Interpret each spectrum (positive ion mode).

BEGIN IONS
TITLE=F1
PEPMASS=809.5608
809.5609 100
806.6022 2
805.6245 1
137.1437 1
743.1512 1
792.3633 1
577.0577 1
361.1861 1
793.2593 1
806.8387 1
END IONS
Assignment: Tentative composition C40H82NaO14+. This ion alone may not settle the call. It comes off at 7.0 min.

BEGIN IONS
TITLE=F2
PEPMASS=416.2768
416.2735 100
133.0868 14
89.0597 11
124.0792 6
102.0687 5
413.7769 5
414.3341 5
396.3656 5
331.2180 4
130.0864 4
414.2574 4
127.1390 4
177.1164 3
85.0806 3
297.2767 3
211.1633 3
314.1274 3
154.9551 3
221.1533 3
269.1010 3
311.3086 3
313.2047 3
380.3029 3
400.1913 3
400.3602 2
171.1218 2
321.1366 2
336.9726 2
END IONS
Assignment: Low-mass fragments fit 130.0864 C6H12NO2+, 89.0597 C4H9O2+. Possible markers: 89.0597 (polyethylene glycol unit). It comes off at 7.0 min.

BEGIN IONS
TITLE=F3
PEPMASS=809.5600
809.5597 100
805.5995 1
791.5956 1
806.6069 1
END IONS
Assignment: Tentative composition C40H82NaO14+. This ion alone may not settle the call. It comes off at 7.0 min.

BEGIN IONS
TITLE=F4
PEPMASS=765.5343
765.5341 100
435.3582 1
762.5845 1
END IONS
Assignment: Tentative composition C38H78NaO13+. This ion alone may not settle the call. It comes off at 7.0 min.

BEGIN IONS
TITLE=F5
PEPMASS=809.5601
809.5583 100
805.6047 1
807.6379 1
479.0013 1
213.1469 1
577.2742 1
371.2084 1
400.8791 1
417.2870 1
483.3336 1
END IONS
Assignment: Tentative composition C40H82NaO14+. This ion alone may not settle the call. It comes off at 7.0 min.

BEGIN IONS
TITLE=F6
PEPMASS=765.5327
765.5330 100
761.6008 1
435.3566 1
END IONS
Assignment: Tentative composition C38H78NaO13+. This ion alone may not settle the call. It comes off at 7.0 min.

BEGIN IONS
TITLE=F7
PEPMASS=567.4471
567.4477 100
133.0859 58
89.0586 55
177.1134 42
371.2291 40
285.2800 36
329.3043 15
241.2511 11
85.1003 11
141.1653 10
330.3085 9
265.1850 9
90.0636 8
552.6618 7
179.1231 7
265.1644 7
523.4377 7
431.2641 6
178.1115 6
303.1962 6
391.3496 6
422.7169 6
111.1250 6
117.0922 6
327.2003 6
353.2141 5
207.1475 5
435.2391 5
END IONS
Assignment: Tentative composition C30H63O9+. A better scan would help confirm this. It comes off at 7.1 min.

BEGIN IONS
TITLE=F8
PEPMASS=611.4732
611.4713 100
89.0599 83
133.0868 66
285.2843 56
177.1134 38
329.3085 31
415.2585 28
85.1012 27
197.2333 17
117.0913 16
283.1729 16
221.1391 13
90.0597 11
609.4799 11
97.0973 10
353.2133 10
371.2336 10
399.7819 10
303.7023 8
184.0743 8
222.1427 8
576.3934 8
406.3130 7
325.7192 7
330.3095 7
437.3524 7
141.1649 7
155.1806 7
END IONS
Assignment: Tentative composition C32H67O10+. A better scan would help confirm this. It comes off at 7.1 min.

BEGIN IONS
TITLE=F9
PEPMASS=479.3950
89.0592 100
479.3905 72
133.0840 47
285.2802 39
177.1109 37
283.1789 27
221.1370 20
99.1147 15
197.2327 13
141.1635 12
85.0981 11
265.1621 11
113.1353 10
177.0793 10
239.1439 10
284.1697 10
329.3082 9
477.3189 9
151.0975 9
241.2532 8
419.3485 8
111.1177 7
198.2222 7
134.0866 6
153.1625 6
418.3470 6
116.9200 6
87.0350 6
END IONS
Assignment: Low-mass fragments fit 151.0975 C7H11N4+, 141.1635 C10H21+, 89.0592 C4H9O2+. Possible markers: 89.0592 (polyethylene glycol unit). It comes off at 7.1 min.

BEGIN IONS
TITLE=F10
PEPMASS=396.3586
396.3584 100 C23H46N3O2+ (precursor)
113.0713 80 C5H9N2O+
130.0972 50 C5H12N3O+
114.0772 6
129.0651 5 C5H9N2O2+
394.3205 4
131.1021 4
112.0392 3 C5H6NO2+
END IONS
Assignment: C23H46N3O2+; most likely C23H45N3O2 as [M+H]+. No structure assigned. Confidence 0.88. It comes off at 7.1 min.
Chance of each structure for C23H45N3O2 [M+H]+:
CCCCCCCCCCCCCCCCCC(=O)NCCN1CCNC1=O (in silico) 0.20
something else 0.80

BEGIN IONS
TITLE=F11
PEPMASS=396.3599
396.3597 100 C23H46N3O2+ (precursor)
113.0715 74 C5H9N2O+
130.0981 65 C5H12N3O+
114.0761 8
310.3139 7
131.0956 7
113.0447 6
129.0628 6
394.3315 5
191.1790 4 C14H23+
112.0910 3
END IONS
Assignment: Tentative composition C23H46N3O2+. A better scan would help confirm this. Confidence 0.77. It comes off at 7.2 min.

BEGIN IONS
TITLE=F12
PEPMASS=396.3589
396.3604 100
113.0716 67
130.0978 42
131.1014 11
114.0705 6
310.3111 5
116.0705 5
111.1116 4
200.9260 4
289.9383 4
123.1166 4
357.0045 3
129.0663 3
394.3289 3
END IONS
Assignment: Low-mass fragments fit 123.1166 C9H15+, 116.0705 C5H10NO2+. It comes off at 7.2 min.

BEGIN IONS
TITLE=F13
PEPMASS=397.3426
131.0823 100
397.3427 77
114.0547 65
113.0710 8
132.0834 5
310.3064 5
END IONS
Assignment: Tentative composition C26H46NaO+. Possibly formed in the source. Confidence 0.58. It comes off at 7.3 min.

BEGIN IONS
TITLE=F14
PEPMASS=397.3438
131.0816 100 C5H11N2O2+
397.3430 92 C23H45N2O3+ (precursor)
114.0549 36 C5H8NO2+
132.0839 6
113.0712 5 C5H9N2O+
END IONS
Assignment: C23H45N2O3+; most likely C23H44N2O3 as [M+H]+. No structure assigned. Confidence 0.79. It comes off at 7.3 min.
Chance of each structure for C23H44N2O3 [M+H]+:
CCCCCCCCCCCCCCCCCC(=O)NCCN1CCOC1=O (in silico) 0.16
something else 0.84

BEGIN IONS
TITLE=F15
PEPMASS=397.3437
131.0817 100 C5H11N2O2+
397.3431 87 C23H45N2O3+ (precursor)
114.0550 41 C5H8NO2+
132.0851 7
113.0704 4 C5H9N2O+
END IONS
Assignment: C23H45N2O3+; most likely C23H44N2O3 as [M+H]+. No structure assigned. Confidence 0.79. It comes off at 7.3 min.
Chance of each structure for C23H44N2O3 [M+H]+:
CCCCCCCCCCCCCCCCCC(=O)NCCN1CCOC1=O (in silico) 0.16
something else 0.84

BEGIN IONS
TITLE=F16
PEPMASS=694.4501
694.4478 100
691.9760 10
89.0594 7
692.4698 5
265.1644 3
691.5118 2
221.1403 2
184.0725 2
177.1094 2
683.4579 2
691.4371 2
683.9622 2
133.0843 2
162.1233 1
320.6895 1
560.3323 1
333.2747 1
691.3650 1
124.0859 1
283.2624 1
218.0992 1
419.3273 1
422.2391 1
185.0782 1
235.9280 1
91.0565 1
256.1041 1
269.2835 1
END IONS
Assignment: Low-mass fragments fit 162.1233 C6H16N3O2+, 89.0594 C4H9O2+. Possible markers: 89.0594 (polyethylene glycol unit). It comes off at 7.4 min.

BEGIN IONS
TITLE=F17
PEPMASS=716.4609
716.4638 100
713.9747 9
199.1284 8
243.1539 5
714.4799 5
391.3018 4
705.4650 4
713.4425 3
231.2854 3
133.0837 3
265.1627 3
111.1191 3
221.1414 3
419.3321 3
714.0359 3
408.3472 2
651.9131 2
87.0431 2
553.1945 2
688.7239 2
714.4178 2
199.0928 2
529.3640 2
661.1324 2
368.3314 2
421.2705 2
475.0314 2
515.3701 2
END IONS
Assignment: Tentative composition C34H70NO12S+. A better scan would help confirm this. It comes off at 7.4 min.

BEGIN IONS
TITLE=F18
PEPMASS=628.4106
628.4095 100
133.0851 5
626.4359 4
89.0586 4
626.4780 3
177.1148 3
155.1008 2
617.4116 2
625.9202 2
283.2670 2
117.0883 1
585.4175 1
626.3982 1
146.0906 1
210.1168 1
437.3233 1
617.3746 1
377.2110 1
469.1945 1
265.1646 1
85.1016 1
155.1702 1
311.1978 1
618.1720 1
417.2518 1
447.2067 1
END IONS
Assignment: Tentative composition C30H62NO10S+. A better scan would help confirm this. It comes off at 7.4 min.

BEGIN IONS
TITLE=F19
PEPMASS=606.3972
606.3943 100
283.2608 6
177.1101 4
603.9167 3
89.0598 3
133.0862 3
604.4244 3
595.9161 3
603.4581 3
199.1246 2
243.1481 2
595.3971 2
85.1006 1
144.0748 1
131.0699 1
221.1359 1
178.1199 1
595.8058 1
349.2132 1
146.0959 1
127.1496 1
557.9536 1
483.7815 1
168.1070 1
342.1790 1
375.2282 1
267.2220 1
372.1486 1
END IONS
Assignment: Low-mass fragments fit 146.0959 C10H12N+, 133.0862 C6H13O3+, 131.0699 C6H11O3+, 89.0598 C4H9O2+, 85.1006 C6H13+. Possible markers: 133.0862 (polyethylene glycol unit), 89.0598 (polyethylene glycol unit). It comes off at 7.4 min.
